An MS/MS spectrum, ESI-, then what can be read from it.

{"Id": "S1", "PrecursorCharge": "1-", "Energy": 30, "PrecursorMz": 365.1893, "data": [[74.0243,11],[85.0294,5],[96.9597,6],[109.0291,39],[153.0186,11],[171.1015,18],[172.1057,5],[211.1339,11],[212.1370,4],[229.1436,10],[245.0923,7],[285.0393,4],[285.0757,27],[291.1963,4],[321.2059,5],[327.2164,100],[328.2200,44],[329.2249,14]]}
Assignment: Low-mass fragments fit 171.1015 C9H15O3-, 109.0291 C6H5O2-, 85.0294 C4H5O2-, 74.0243 C2H4NO2-. Eluted at 223 s.

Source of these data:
Organism or sample type: Medicago sativa (alfalfa silage)
Mass spectrometer: Thermo Orbitrap Exploris 120
Method: negative mode
Treatment: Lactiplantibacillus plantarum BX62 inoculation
Material: alfalfa silage
Sample: sample source: BX62 Silage; chromatography: Reversed phase; Phenomenex Kinetex HILIC (50 x 2.1 mm, 2.6 μm); factor: BX62 inoculation
Dataset: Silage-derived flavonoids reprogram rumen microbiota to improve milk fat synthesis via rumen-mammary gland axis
